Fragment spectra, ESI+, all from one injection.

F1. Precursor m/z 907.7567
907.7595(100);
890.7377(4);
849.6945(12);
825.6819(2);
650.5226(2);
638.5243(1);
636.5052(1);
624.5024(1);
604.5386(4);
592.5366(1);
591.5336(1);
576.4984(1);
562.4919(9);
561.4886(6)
Best ion formula, uncertain: C58H100NO6+. Eluted at 10.0 min.

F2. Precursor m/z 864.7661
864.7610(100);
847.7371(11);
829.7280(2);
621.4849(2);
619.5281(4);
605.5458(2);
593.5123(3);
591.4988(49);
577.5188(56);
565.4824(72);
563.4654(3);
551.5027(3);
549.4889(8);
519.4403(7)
Best ion formula, uncertain: C53H102NO7+. Eluted at 9.6 min.
Peak formulas, by exact mass: 864.7610 C53H102NO7+ precursor; 847.7371 C53H99O7+; 619.5281 C39H71O5+; 593.5123 C37H69O5+; 591.4988 C37H67O5+; 577.5188 C37H69O4+; 565.4824 C35H65O5+; 563.4654 C35H63O5+; 549.4889 C35H65O4+; 519.4403 C33H59O4+

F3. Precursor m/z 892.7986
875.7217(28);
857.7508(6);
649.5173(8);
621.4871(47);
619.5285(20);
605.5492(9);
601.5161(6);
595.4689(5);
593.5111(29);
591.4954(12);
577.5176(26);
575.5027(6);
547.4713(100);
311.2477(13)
Best ion formula, uncertain: C55H106NO7+. Eluted at 9.8 min.
Peak formulas, by exact mass: 619.5285 C39H71O5+; 605.5492 C39H73O4+; 593.5111 C37H69O5+; 591.4954 C37H67O5+; 577.5176 C37H69O4+; 575.5027 C37H67O4+; 547.4713 C35H63O4+

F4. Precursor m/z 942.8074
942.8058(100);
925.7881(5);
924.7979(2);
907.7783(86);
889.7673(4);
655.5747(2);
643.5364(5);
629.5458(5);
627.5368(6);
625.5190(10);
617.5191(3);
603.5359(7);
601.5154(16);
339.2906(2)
Ion C59H108NO7+, likely [M+NH4]+ of C59H104O7; structure open. Confidence 0.73. Eluted at 9.4 min.
Peak formulas, by exact mass: 942.8058 C59H108NO7+ precursor; 925.7881 C59H105O7+; 907.7783 C59H103O6+; 889.7673 C59H101O5+; 627.5368 C41H71O4+; 625.5190 C41H69O4+; 603.5359 C39H71O4+

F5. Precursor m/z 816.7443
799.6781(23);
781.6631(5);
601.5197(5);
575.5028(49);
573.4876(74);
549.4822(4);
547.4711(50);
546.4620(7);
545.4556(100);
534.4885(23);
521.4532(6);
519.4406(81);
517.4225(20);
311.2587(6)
Best ion formula, uncertain: C52H98NO5+. Confidence 0.56. Eluted at 9.6 min.
Peak formulas, by exact mass: 601.5197 C39H69O4+; 575.5028 C37H67O4+; 573.4876 C37H65O4+; 547.4711 C35H63O4+; 545.4556 C35H61O4+; 534.4885 C34H64NO3+; 519.4406 C33H59O4+; 517.4225 C33H57O4+; 311.2587 C19H35O3+

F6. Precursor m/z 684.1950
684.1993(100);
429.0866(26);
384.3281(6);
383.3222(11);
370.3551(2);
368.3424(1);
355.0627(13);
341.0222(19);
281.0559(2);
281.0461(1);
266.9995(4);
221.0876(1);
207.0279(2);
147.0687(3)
Likely siloxane background ion. Confidence 0.95. Eluted at 9.5 min.

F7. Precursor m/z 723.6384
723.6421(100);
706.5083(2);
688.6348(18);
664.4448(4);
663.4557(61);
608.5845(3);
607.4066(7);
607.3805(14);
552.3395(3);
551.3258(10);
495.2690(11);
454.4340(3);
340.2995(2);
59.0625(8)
Best ion formula, uncertain: C47H83N2O3+. Another ion of the same compound would help confirm this. Eluted at 9.5 min.

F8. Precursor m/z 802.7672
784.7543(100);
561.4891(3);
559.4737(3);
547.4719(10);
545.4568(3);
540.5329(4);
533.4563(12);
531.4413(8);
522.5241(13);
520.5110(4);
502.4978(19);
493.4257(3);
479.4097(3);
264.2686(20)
Ion C52H100NO4+, likely [M+H]+ of C52H99NO4; structure open. Confidence 0.78. Eluted at 9.6 min.
Ranked candidates for C52H99NO4 [M+H]+: CCCCCCCCC=CCCCCCCCC(=O)OCC(NC(=O)CCCCCCCCCCCCCCC)C(O)C=CCCCCCCCCCCCCC: 0.37; CCCCCCCCC=CCCCCCCCC(=O)NC(COC(=O)CCCCCCCCCCCCCCC)C(O)C=CCCCCCCCCCCCCC: 0.06; none of these: 0.57
Peak formulas, by exact mass: 784.7543 C52H98NO3+; 547.4719 C35H63O4+; 533.4563 C34H61O4+; 522.5241 C34H68NO2+; 502.4978 C34H64NO+; 264.2686 C18H34N+

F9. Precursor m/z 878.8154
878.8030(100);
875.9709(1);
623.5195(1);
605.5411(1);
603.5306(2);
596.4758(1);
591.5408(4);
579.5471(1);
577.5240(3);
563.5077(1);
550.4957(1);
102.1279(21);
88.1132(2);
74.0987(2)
Composition C55H108NO6+; not identified further. This scan alone may not settle the call. Confidence 0.92. Eluted at 10.1 min.

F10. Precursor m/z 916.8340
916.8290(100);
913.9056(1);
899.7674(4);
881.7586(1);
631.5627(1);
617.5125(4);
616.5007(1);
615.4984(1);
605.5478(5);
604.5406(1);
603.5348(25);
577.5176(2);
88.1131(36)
Composition C58H110NO6+; not identified further. Eluted at 10.2 min.

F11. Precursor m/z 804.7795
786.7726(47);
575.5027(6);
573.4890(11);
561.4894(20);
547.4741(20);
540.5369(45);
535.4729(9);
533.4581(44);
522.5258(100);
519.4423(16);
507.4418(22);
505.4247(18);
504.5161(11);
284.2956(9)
Best ion formula, uncertain: C52H102NO4+. Confidence 0.53. Eluted at 9.8 min.
Ranked candidates for C52H101NO4 [M+H]+: CCCCCCCCC=CCCCCCCCC(=O)OCC(NC(=O)CCCCCCCCCCCCCCC)C(O)CCCCCCCCCCCCCCC (in silico): 0.14; none of these: 0.86
Peak formulas, by exact mass: 786.7726 C52H100NO3+; 540.5369 C34H70NO3+; 535.4729 C34H63O4+; 522.5258 C34H68NO2+; 507.4418 C32H59O4+; 504.5161 C34H66NO+; 284.2956 C18H38NO+

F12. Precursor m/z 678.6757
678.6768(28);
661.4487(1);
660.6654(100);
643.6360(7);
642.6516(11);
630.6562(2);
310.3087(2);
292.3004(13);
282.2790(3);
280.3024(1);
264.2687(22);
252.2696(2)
A weak lead: Cer 44:1;O2, C44H87NO3, [M+H]+. Confidence 0.67. Eluted at 9.3 min.
Peak formulas, by exact mass: 678.6768 C44H88NO3+ precursor; 660.6654 C44H86NO2+; 643.6360 C44H83O2+; 642.6516 C44H84NO+; 292.3004 C20H38N+; 264.2687 C18H34N+

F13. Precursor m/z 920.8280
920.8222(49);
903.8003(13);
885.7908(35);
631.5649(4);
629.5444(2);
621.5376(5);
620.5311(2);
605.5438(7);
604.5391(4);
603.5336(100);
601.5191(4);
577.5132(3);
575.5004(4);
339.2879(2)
Best ion formula, uncertain: C57H110NO7+. Eluted at 9.6 min.
Peak formulas, by exact mass: 920.8222 C57H110NO7+ precursor; 903.8003 C57H107O7+; 885.7908 C57H105O6+; 631.5649 C41H75O4+; 603.5336 C39H71O4+; 575.5004 C37H67O4+

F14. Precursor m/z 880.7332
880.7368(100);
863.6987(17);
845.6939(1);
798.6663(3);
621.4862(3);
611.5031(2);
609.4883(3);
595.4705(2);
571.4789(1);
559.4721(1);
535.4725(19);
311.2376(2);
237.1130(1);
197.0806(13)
Best ion formula, uncertain: C56H96NO6+. The selected precursor is its M+2 isotope peak. Confidence 0.54. Eluted at 9.9 min.

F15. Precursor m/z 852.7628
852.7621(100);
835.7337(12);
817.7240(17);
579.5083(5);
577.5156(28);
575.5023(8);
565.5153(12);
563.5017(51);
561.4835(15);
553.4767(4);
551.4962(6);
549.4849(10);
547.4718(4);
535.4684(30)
Precursor loses NH3 to 835.7337, H2O + NH3 to 817.7240. Eluted at 9.3 min.

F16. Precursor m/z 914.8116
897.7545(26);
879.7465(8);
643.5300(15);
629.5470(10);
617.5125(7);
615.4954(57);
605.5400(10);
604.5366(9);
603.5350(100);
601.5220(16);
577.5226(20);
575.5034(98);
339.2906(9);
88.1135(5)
Best ion formula, uncertain: C58H106NO6+. The selected precursor is its M+2 isotope peak. Confidence 0.76. Eluted at 9.9 min.

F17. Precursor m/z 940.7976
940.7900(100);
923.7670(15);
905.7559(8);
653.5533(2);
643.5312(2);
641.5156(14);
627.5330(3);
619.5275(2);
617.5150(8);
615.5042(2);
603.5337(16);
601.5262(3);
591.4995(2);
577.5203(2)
Best ion formula, uncertain: C59H106NO7+. Eluted at 9.6 min.
Peak formulas, by exact mass: 940.7900 C59H106NO7+ precursor; 923.7670 C59H103O7+; 905.7559 C59H101O6+; 653.5533 C43H73O4+; 643.5312 C41H71O5+; 641.5156 C41H69O5+; 627.5330 C41H71O4+; 619.5275 C39H71O5+; 617.5150 C39H69O5+; 603.5337 C39H71O4+; 591.4995 C37H67O5+; 577.5203 C37H69O4+

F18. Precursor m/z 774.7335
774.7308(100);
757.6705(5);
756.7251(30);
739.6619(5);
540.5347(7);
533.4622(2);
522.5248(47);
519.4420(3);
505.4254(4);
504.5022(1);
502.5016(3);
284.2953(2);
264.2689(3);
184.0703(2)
Ion C50H96NO4+, likely [M+H]+ of C50H95NO4; structure open. This scan alone may not settle the call. Confidence 0.76. Eluted at 9.4 min.
Peak formulas, by exact mass: 774.7308 C50H96NO4+ precursor; 756.7251 C50H94NO3+; 540.5347 C34H70NO3+; 522.5248 C34H68NO2+; 519.4420 C33H59O4+; 505.4254 C32H57O4+; 284.2953 C18H38NO+; 264.2689 C18H34N+

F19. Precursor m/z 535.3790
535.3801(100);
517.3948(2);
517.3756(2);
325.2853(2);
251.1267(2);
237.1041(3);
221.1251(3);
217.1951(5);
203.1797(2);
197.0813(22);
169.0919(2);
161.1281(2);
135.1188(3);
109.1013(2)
By mass alone: 109.1013 C8H13+. Eluted at 10.0 min.

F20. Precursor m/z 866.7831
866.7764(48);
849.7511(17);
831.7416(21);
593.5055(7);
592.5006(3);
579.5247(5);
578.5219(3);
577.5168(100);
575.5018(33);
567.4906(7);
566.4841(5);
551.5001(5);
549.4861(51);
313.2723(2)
Ion C53H104NO7+, likely [M+NH4]+ of C53H100O7; structure open. Likely class: Glycerolipids. Confidence 0.98. Eluted at 9.5 min.
Peak formulas, by exact mass: 866.7764 C53H104NO7+ precursor; 849.7511 C53H101O7+; 831.7416 C53H99O6+; 577.5168 C37H69O4+; 549.4861 C35H65O4+

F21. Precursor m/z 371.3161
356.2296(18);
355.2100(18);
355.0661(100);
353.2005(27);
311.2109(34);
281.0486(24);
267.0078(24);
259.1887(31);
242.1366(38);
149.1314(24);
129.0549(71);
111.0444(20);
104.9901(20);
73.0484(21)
By mass alone: 129.0549 C6H9O3+, 111.0444 C6H7O2+. Eluted at 9.5 min.

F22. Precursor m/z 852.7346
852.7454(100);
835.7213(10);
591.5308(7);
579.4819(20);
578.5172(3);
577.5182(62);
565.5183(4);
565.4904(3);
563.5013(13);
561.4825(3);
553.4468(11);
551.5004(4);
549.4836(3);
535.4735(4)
Best ion formula, uncertain: C51H98NO8+. Eluted at 9.5 min.
Peak formulas, by exact mass: 835.7213 C51H97NO7+•; 579.4819 C32H67O8+; 578.5172 C36H68NO4+; 577.5182 C37H69O4+; 565.5183 C36H69O4+; 563.5013 C36H67O4+; 553.4468 C33H61O6+; 551.5004 C35H67O4+; 535.4735 C34H63O4+

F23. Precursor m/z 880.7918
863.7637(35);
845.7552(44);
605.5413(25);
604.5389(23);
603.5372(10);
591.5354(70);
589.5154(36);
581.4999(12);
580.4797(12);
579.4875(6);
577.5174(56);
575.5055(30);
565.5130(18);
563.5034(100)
Best ion formula, uncertain: C54H106NO7+. Eluted at 9.5 min.
Peak formulas, by exact mass: 845.7552 C54H101O6+; 591.5354 C38H71O4+; 577.5174 C37H69O4+; 563.5034 C36H67O4+

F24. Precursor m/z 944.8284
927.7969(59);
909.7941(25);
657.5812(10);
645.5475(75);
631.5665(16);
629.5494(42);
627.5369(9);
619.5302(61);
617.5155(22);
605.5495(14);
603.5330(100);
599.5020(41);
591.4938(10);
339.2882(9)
Ion C59H110NO7+, likely [M+NH4]+ of C59H106O7; structure open. Likely class: Glycerolipids. Confidence 0.96. Eluted at 9.9 min.
Peak formulas, by exact mass: 927.7969 C59H107O7+; 909.7941 C59H105O6+; 657.5812 C43H77O4+; 645.5475 C41H73O5+; 631.5665 C41H75O4+; 629.5494 C41H73O4+; 627.5369 C41H71O4+; 619.5302 C39H71O5+; 617.5155 C39H69O5+; 605.5495 C39H73O4+; 603.5330 C39H71O4+; 599.5020 C39H67O4+; 339.2882 C21H39O3+

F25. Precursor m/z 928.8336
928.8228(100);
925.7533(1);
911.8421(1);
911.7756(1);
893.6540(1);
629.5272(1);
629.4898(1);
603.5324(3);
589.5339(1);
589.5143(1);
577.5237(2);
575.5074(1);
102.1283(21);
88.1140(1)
Composition C59H110NO6+; not identified further. Likely class: Glycerolipids. This scan alone may not settle the call. Confidence 0.93. Eluted at 10.0 min.
Peak formulas, by exact mass: 928.8228 C59H110NO6+ precursor; 603.5324 C39H71O4+

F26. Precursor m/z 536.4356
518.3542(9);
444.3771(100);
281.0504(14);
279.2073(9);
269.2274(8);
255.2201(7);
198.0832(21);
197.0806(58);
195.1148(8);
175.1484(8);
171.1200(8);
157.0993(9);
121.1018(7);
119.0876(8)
By mass alone: 121.1018 C9H13+. Eluted at 10.0 min.

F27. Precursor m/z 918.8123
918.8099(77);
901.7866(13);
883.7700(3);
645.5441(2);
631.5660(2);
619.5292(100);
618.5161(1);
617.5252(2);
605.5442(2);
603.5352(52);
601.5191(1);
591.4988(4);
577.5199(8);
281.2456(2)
Best ion formula, uncertain: C57H108NO7+. Eluted at 9.8 min.
Peak formulas, by exact mass: 918.8099 C57H108NO7+ precursor; 901.7866 C57H105O7+; 619.5292 C39H71O5+; 603.5352 C39H71O4+; 591.4988 C37H67O5+; 577.5199 C37H69O4+

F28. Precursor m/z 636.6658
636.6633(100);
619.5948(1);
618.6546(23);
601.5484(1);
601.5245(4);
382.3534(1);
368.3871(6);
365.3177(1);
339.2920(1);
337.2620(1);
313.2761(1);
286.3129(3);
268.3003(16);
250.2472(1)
[M+H]+ of C42H85NO2; a weak lead is N-[(2S,3R)-3-hydroxyoctadecan-2-yl]tetracosanamide, CCCCCCCCCCCCCCCCCCCCCCCC(=O)NC(C)C(O)CCCCCCCCCCCCCCC or something close to it. Confidence 0.52. Eluted at 9.4 min.
Ranked candidates for C42H85NO2 [M+H]+: N-[(2S,3R)-3-hydroxyoctadecan-2-yl]tetracosanamide, CCCCCCCCCCCCCCCCCCCCCCCC(=O)NC(C)C(O)CCCCCCCCCCCCCCC: 0.52; N-(1-hydroxyoctadecan-2-yl)tetracosanamide, CCCCCCCCCCCCCCCCCCCCCCCC(=O)NC(CO)CCCCCCCCCCCCCCCC: 0.05; none of these: 0.43
Peak formulas, by exact mass: 636.6633 C42H86NO2+ precursor; 618.6546 C42H84NO+; 368.3871 C24H50NO+; 268.3003 C18H38N+

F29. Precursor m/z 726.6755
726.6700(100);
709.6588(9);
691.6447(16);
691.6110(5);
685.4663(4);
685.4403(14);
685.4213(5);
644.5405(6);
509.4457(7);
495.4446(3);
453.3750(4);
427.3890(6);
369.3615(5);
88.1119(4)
By mass alone: 88.1119 C5H14N+. Eluted at 9.5 min.

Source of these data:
Sample metadata: method: positive mode QTOF; run type: pooled QC
Dataset: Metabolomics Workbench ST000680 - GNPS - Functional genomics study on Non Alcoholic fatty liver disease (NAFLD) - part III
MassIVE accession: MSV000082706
